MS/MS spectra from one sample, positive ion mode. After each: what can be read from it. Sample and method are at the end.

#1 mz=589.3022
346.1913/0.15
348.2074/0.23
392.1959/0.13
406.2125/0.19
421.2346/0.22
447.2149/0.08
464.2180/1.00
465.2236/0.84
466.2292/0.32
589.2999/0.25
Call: Peaks explained: 464.2180 C26H30N3O5+, 406.2125 C24H28N3O3+, 392.1959 C23H26N3O3+, 348.2074 C22H26N3O+, 346.1913 C22H24N3O+. Likely formula C33H40N4O6 ([M+H]+, ion C33H41N4O6+). Class: Tetrapyrroles and derivatives. Eluted at 296 s.
Ranked candidates for C33H40N4O6 [M+H]+: CC=C1C(=CC2=NC(=Cc3[nH]c(CC4NC(=O)C(CC)=C4C)c(C)c3CCC(=O)O)C(CCC(=O)O)=C2C)NC(=O)C1C (in silico), p=0.13 | other, p=0.87

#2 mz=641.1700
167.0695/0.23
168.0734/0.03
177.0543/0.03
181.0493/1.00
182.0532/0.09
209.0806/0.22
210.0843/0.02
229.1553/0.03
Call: Best ion formula, uncertain: C28H33O17+. Eluted at 241 s.

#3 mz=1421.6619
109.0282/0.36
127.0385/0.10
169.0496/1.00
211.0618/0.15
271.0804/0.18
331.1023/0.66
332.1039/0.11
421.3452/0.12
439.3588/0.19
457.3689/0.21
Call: Small ions: 169.0496 C8H9O4+, 127.0385 C6H7O3+, 109.0282 C6H5O2+. Formula: undetermined. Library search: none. Eluted at 315 s.

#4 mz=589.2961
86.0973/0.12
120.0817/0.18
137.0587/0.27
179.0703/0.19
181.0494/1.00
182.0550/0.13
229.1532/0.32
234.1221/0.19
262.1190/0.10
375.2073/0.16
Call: Formula: undetermined. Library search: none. Eluted at 241 s.

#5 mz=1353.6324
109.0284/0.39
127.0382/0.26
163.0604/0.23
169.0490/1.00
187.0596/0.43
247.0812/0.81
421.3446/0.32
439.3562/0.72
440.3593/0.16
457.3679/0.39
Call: Likely formula C63H100O31 ([M+H]+, ion C63H101O31+). Class: Organooxygen compounds. Eluted at 278 s.
Ranked candidates for C63H100O31 [M+H]+: CC(=O)OCC1OC(OC2C(O)COC(OC3C(O)C(C)(C)CC4C5=CCC6C7(C)CCC(OC8OC(C(=O)O)C(O)C(O)C8OC8OC(CO)C(O)C(O)C8OC8OC(CO)C(O)C(O)C8O)C(C)(CO)C7CCC6(C)C5(C)CCC43C)C2O)C(O)C(O)C1OC(C)=O (in silico), p=0.07 | CC(=O)OCC1OC(OC2C(O)COC(OC3C(O)C(C)(C)CC4C5=CCC6C7(C)CCC(OC8OC(C(=O)O)C(O)C(O)C8OC8OC(CO)C(O)C(O)C8OC8OC(CO)C(O)C(O)C8O)C(C)(CO)C7CCC6(C)C5(C)CCC43C)C2O)C(O)C(OC(C)=O)C1O (in silico), p=0.05 | other, p=0.88

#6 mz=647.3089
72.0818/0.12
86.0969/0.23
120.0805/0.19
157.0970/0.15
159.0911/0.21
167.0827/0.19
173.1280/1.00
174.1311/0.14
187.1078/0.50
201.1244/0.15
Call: Small ions: 173.1280 C8H17N2O2+, 159.0911 C10H11N2+, 157.0970 C7H13N2O2+, 120.0805 C8H10N+. Possible markers: 159.0911 (tryptophan immonium), 120.0805 (phenylalanine immonium). Formula: undetermined. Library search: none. Eluted at 244 s.

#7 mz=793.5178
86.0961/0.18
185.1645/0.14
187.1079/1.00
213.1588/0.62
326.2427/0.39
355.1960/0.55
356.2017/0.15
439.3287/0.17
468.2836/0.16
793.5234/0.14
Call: Assigned ions: 355.1960 C15H31O9+, 213.1588 C11H21N2O2+, 187.1079 C8H15N2O3+. Best ion formula, uncertain: C39H69N8O9+. Eluted at 250 s.

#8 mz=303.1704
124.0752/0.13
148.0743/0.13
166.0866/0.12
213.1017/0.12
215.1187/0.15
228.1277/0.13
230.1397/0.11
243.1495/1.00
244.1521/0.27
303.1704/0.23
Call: Mass differences fit C2H4O2 to 243.1495. Main product ions: 243.1495 C15H19N2O+, 215.1187 C13H15N2O+. Tentatively CCC1=C(C)C(=O)NC1=Cc1[nH]c(C)c(CCC(=O)O)c1C or a related isomer (C17H22N2O3, [M+H]+). Class: Tetrapyrroles and derivatives. Eluted at 307 s.
Ranked candidates for C17H22N2O3 [M+H]+: CCC1=C(C)C(=O)NC1=Cc1[nH]c(C)c(CCC(=O)O)c1C, p=0.20 | CCC1=C(CC)C(=Cc2[nH]cc(CCC(=O)O)c2C)NC1=O, p=0.04 | CCC1=C(C)C(=O)NC1=Cc1cc(C)c(CCCC(=O)O)[nH]1, p=0.03 | other, p=0.73

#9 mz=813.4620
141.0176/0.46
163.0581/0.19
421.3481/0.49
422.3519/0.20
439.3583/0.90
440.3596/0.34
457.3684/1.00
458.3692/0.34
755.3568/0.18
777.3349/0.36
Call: Best ion formula, uncertain: C42H69O15+. This scan alone may not settle the call. Eluted at 321 s.

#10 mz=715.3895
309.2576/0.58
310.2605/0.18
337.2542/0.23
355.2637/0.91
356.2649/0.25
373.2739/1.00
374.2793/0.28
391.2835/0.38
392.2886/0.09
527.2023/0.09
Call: Mass differences fit C12H20O10 to 391.2835. Fragment formulas: 391.2835 C24H39O4+, 373.2739 C24H37O3+, 355.2637 C24H35O2+, 309.2576 C23H33+. Likely formula C36H58O14 ([M+H]+, ion C36H59O14+). Class: Steroids and steroid derivatives. Eluted at 305 s.
Ranked candidates for C36H58O14 [M+H]+: CC(CCC(=O)OC1OC(CO)C(O)C(O)C1O)C1CCC2C3CCC4CC(OC5OC(CO)C(O)C(O)C5O)CCC4(C)C3CC(=O)C12C (in silico), p=0.11 | CC(CCC(=O)O)C1CCC2C3CCC4CC(OC5OC(CO)C(OC6OC(CO)C(O)C(O)C6O)C(O)C5O)CCC4(C)C3CC(=O)C12C (in silico), p=0.09 | other, p=0.80

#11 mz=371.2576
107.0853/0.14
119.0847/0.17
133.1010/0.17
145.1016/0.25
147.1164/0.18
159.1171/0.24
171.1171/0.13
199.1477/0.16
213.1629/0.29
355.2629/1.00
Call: Fragment formulas: 213.1629 C16H21+, 159.1171 C12H15+, 145.1016 C11H13+. Composition C24H35O3+; not identified further. Class: Steroids and steroid derivatives. Eluted at 294 s.

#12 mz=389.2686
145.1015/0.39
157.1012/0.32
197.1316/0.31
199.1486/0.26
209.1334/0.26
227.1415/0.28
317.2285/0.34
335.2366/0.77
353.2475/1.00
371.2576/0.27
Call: Mass differences fit H2O to 371.2576, 2 H2O to 353.2475, 3 H2O to 335.2366. Fragment formulas: 371.2576 C24H35O3+, 353.2475 C24H33O2+, 335.2366 C24H31O+, 197.1316 C15H17+, 157.1012 C12H13+, 145.1015 C11H13+. [M+H-H2O]+ of C24H38O5, probably 7-Ketodeoxycholic acid, CC(CCC(=O)O)C1CCC2C3C(=O)CC4CC(O)CCC4(C)C3CC(O)C12C. Class: Steroids and steroid derivatives. Eluted at 312 s.
Ranked candidates: 7-Ketodeoxycholic acid, CC(CCC(=O)O)C1CCC2C3C(=O)CC4CC(O)CCC4(C)C3CC(O)C12C as [M+H-H2O]+, p=0.74 | 9(11),(5beta)-Cholenic acid-3alpha-ol-12-one, CC(CCC(=O)O)C1CCC2C3CCC4CC(O)CCC4(C)C3=CC(=O)C12C as [M+H]+, p=0.04 | other, p=0.22

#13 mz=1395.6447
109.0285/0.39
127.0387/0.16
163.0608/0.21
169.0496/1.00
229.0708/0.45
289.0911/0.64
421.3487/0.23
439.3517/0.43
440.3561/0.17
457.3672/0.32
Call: Small ions: 169.0496 C8H9O4+, 127.0387 C6H7O3+, 109.0285 C6H5O2+. Formula: undetermined. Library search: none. Eluted at 297 s.

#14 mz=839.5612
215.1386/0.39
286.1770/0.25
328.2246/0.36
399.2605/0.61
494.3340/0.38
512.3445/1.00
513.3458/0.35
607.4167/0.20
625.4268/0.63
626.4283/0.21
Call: Best ion formula, uncertain: C48H80NaO10+. This scan alone may not settle the call. Eluted at 278 s.

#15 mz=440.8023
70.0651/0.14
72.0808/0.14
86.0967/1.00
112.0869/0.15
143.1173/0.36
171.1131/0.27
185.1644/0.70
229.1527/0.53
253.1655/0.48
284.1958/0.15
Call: Small ions: 171.1131 C8H15N2O2+, 143.1173 C7H15N2O+, 112.0869 C5H10N3+, 86.0967 C5H12N+, 72.0808 C4H10N+. Possible markers: 86.0967 (leucine or isoleucine immonium). Formula: undetermined. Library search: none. Eluted at 250 s.

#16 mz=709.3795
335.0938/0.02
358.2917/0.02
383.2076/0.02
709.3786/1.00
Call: Best ion formula, uncertain: C35H58NaO13+. This ion alone may not settle the call. Eluted at 326 s.

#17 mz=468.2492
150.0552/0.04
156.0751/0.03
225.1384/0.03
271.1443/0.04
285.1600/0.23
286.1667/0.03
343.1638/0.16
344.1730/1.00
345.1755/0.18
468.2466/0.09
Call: Best ion formula, uncertain: C26H34N3O5+. This scan alone may not settle the call. Eluted at 253 s.

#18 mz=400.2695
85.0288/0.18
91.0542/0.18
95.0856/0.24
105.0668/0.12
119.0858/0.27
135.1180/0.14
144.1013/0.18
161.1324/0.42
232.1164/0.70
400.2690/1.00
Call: Fragment formulas: 161.1324 C12H17+, 119.0858 C9H11+, 95.0856 C7H11+, 85.0288 C4H5O2+. Composition C21H38NO6+; not identified further. Class: Fatty Acyls. Eluted at 255 s.

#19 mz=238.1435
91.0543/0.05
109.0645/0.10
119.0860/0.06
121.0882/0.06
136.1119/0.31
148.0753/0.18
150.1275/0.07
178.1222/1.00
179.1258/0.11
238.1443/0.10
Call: Mass differences fit C2H4O2 to 178.1222. Likely formula C13H19NO3 ([M+H]+, ion C13H20NO3+). Eluted at 317 s.

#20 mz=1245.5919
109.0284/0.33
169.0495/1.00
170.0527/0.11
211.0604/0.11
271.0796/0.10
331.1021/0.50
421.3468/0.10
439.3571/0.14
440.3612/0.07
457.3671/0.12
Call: Fragment formulas: 331.1021 C14H19O9+, 169.0495 C8H9O4+. Tentatively Soyasaponin Ah, CC(=O)OCC1OC(OC2C(O)COC(OC3C(O)C(C)(C)CC4C5=CCC6C7(C)CCC(OC8OC(C(=O)O)C(O)C(O)C8OC8OCC(O)C(O)C8O)C(C)(CO)C7CCC6(C)C5(C)CCC43C)C2O)C(OC(C)=O)C(OC(C)=O)C1OC(C)=O or a related isomer (C60H92O27, [M+H]+). Class: Prenol lipids. Eluted at 324 s.
Ranked candidates for C60H92O27 [M+H]+: Soyasaponin Ah, CC(=O)OCC1OC(OC2C(O)COC(OC3C(O)C(C)(C)CC4C5=CCC6C7(C)CCC(OC8OC(C(=O)O)C(O)C(O)C8OC8OCC(O)C(O)C8O)C(C)(CO)C7CCC6(C)C5(C)CCC43C)C2O)C(OC(C)=O)C(OC(C)=O)C1OC(C)=O, p=0.69 | other, p=0.31

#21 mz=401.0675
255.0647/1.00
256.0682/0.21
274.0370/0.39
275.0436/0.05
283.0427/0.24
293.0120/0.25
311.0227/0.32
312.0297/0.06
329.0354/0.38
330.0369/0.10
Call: Reads as siloxane background ion. This scan alone may not settle the call. Eluted at 258 s.

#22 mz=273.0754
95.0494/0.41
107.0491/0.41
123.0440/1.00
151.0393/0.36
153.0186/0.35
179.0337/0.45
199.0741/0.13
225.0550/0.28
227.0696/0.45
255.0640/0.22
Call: Mass differences fit H2O to 255.0640, CH2O2 to 227.0696, C2H2O3 to 199.0741. Peaks explained: 227.0696 C14H11O3+, 179.0337 C9H7O4+, 123.0440 C7H7O2+, 107.0491 C7H7O+. [M+H]+ of C15H12O5; best candidate, uncertain: BIDD:ER0071, O=C1c2c(O)cc(O)cc2OCC1c1ccc(O)cc1. Class: Isoflavonoids. Eluted at 276 s.
Ranked candidates for C15H12O5 [M+H]+: BIDD:ER0071, O=C1c2c(O)cc(O)cc2OCC1c1ccc(O)cc1, p=0.51 | 6-Hydroxydihydrodaidzein, O=C1c2cc(O)c(O)cc2OCC1c1ccc(O)cc1, p=0.18 | 8-Hydroxydihydrodaidzein, O=C1c2ccc(O)c(O)c2OCC1c1ccc(O)cc1, p=0.05 | 7,8-dihydroxy-3-(4-hydroxyphenyl)-3,4-dihydrochromen-2-one, O=C1Oc2c(ccc(O)c2O)CC1c1ccc(O)cc1, p=0.04 | other, p=0.22

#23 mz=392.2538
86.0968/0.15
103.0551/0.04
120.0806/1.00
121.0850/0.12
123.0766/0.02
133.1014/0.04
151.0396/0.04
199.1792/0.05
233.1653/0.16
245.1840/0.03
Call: Assigned ions: 233.1653 C14H21N2O+, 120.0806 C8H10N+. Tentatively Phe-Leu-Ile, CCC(C)C(NC(=O)C(CC(C)C)NC(=O)C(N)Cc1ccccc1)C(=O)O or a related isomer (C21H33N3O4, [M+H]+). Class: Polypeptides. Eluted at 249 s.

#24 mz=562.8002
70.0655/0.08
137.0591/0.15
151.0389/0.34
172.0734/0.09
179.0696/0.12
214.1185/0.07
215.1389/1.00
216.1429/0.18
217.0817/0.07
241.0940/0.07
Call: Small ions: 70.0655 C4H8N+. Formula: undetermined. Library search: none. Eluted at 242 s.

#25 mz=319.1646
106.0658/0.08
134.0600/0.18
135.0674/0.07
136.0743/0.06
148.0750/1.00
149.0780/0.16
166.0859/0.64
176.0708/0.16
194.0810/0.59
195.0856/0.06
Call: Assigned ions: 194.0810 C10H12NO3+, 166.0859 C9H12NO2+, 148.0750 C9H10NO+, 134.0600 C8H8NO+. Likely formula C17H22N2O4 ([M+H]+, ion C17H23N2O4+). Eluted at 258 s.

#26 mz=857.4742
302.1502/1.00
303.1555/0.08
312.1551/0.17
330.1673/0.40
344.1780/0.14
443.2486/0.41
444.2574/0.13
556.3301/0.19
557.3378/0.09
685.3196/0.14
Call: Peaks explained: 556.3301 C21H46N7O10+, 330.1673 C15H20N7O2+, 312.1551 C14H22N3O5+, 302.1502 C16H20N3O3+. Best ion formula, uncertain: C42H65N8O11+. Eluted at 269 s.

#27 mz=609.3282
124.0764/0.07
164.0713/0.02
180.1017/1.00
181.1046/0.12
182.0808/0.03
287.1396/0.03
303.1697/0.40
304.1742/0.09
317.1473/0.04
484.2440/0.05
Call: Fragment formulas: 484.2440 C26H34N3O6+, 303.1697 C17H23N2O3+, 180.1017 C10H14NO2+, 124.0764 C7H10NO+. Likely formula C33H44N4O7 ([M+H]+, ion C33H45N4O7+). Class: Tetrapyrroles and derivatives. Eluted at 288 s.
Ranked candidates for C33H44N4O7 [M+H]+: CCC1=C(C)C(Cc2[nH]c(Cc3[nH]c(CC4NC(=O)C(C)=C4CCO)c(C)c3CCC(=O)O)c(CCC(=O)O)c2C)NC1=O, p=0.30 | CC=C1C(=O)NC(Cc2[nH]c(Cc3[nH]c(=CC4NC(=O)C(C)C4CC)c(=CO)c3CCC(=O)O)c(CCC(=O)O)c2C)C1C, p=0.04 | CCC1C(=O)NC(Cc2[nH]c(Cc3[nH]c(C=C4NC(=O)C(C)C4CC)c(C)c3CCC(=O)O)c(CCC(=O)O)c2C)C1=CO, p=0.04 | other, p=0.62

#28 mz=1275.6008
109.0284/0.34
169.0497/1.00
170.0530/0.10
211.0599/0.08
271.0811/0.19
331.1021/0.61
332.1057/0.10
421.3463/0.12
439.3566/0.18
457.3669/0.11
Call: Peaks explained: 331.1021 C14H19O9+, 271.0811 C12H15O7+, 169.0497 C8H9O4+, 109.0284 C6H5O2+. Likely Soyasaponin Af, CC(=O)OCC1OC(OC2C(O)COC(OC3C(O)C(C)(C)CC4C5=CCC6C7(C)CCC(OC8OC(C(=O)O)C(O)C(O)C8OC8OC(CO)C(O)C(O)C8O)C(C)(CO)C7CCC6(C)C5(C)CCC43C)C2O)C(OC(C)=O)C(OC(C)=O)C1OC(C)=O or a close isomer (C61H94O28, [M+H]+). Class: Organooxygen compounds. Eluted at 321 s.
Ranked candidates for C61H94O28 [M+H]+: Soyasaponin Af, CC(=O)OCC1OC(OC2C(O)COC(OC3C(O)C(C)(C)CC4C5=CCC6C7(C)CCC(OC8OC(C(=O)O)C(O)C(O)C8OC8OC(CO)C(O)C(O)C8O)C(C)(CO)C7CCC6(C)C5(C)CCC43C)C2O)C(OC(C)=O)C(OC(C)=O)C1OC(C)=O, p=0.78 | other, p=0.22

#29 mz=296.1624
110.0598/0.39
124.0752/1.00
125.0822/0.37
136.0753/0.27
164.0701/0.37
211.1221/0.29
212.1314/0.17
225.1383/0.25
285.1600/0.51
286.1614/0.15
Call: Small ions: 136.0753 C8H10NO+, 125.0822 C5H9N4+, 124.0752 C7H10NO+, 110.0598 C6H8NO+. Possible markers: 136.0753 (tyrosine immonium). Formula: undetermined. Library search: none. Eluted at 267 s.

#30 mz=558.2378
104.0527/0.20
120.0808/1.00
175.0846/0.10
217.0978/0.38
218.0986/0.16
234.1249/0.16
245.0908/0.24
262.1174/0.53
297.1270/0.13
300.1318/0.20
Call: Main product ions: 245.0908 C5H17N4O5S+, 217.0978 C12H13N2O2+, 120.0808 C8H10N+. Likely CSCCC(NC(=O)C(CC(N)=O)NC(=O)C(N)Cc1ccccc1)C(=O)NC(Cc1ccccc1)C(=O)O or a close isomer (C27H35N5O6S, [M+H]+). Class: Polypeptides. Eluted at 245 s.
Ranked candidates for C27H35N5O6S [M+H]+: CSCCC(NC(=O)C(CC(N)=O)NC(=O)C(N)Cc1ccccc1)C(=O)NC(Cc1ccccc1)C(=O)O, p=0.74 | other, p=0.26

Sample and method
Species: Acinonyx jubatus
MS platform: maXis
This injection: method: C18 positive ESI maXis; health: healthy; treatment: original diet (Special Beef); material: feces
Title: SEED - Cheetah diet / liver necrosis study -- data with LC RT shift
